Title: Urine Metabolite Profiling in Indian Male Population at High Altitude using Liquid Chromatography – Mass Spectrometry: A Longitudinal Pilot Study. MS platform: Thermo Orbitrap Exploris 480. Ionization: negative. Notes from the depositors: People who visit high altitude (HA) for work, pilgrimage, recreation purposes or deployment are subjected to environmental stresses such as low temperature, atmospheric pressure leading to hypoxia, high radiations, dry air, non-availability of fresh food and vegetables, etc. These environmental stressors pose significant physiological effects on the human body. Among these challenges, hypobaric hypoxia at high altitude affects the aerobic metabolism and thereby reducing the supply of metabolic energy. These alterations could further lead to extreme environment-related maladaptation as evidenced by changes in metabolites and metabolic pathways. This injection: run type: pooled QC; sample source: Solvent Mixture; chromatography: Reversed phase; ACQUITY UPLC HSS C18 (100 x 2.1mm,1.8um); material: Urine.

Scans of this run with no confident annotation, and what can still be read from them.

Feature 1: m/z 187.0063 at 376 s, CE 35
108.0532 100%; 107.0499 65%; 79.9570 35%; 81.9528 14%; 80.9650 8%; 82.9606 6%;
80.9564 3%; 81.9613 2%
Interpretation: The ion is C7H7O4S-. Much of the strong signal is not assigned to this ion.

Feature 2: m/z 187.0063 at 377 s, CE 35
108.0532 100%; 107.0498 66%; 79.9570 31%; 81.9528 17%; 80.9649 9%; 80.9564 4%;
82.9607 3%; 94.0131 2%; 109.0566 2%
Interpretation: The ion is C7H7O4S-. Much of the strong signal is not assigned to this ion.

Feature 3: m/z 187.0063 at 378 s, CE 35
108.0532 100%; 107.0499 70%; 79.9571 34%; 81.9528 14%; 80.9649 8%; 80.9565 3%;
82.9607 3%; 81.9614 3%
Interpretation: The ion is C7H7O4S-. Much of the strong signal is not assigned to this ion.

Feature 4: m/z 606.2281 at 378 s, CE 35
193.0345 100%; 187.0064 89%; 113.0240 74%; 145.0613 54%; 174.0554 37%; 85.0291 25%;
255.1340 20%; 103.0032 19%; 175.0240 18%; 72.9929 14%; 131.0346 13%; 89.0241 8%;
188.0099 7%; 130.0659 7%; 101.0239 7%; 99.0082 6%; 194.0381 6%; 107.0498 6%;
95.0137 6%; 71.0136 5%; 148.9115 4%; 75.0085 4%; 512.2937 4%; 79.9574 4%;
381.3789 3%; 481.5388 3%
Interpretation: Best ion formula, uncertain: C28H36N3O12-.
Peak formulas, by exact mass: 71.0136: C3H3O2-; 72.9929: C2HO3-; 85.0291: C4H5O2-; 89.0241: C3H5O3-; 95.0137: C5H3O2-; 99.0082: C4H3O3-; 101.0239: C4H5O3-; 103.0032: C3H3O4-; 107.0498: C7H7O-; 113.0240: C5H5O3-; 130.0659: C9H8N-; 131.0346: C5H7O4-; 145.0613: C5H9N2O3-; 174.0554: C10H8NO2-; 175.0240: C6H7O6-; 193.0345: C6H9O7-; 255.1340: C12H19N2O4-

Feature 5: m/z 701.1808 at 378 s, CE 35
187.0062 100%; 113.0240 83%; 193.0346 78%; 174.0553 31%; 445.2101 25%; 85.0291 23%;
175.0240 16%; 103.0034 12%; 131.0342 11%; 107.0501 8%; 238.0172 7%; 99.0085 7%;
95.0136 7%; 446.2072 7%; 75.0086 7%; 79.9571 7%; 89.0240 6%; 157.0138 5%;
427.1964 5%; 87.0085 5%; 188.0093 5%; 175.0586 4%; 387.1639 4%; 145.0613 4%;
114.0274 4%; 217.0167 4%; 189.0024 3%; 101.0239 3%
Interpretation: Ion C32H33N2O16-, likely [2M-H]- of C16H17NO8; structure open. Another ion of the same compound would help confirm this.
Peak formulas, by exact mass: 75.0086: C2H3O3-; 85.0291: C4H5O2-; 87.0085: C3H3O3-; 89.0240: C3H5O3-; 95.0136: C5H3O2-; 99.0085: C4H3O3-; 103.0034: C3H3O4-; 107.0501: C7H7O-; 113.0240: C5H5O3-; 131.0342: C5H7O4-; 157.0138: C6H5O5-; 174.0553: C10H8NO2-; 175.0240: C6H7O6-; 193.0346: C6H9O7-

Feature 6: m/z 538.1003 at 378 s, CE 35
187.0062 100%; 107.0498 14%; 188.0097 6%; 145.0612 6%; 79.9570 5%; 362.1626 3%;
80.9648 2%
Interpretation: Low-mass fragments fit 145.0612 C5H9N2O3-, 107.0498 C7H7O-. No formula scored well. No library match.

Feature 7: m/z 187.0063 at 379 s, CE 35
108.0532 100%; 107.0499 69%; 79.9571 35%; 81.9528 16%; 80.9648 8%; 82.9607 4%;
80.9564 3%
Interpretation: The ion is C7H7O4S-. Much of the strong signal is not assigned to this ion.

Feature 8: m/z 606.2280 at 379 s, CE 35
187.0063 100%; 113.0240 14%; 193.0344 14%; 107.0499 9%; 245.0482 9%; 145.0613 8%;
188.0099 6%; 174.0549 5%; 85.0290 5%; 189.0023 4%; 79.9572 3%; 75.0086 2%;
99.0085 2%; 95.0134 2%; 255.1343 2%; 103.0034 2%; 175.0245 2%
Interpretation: Best ion formula, uncertain: C28H36N3O12-. Much of the strong signal is not assigned to this ion.
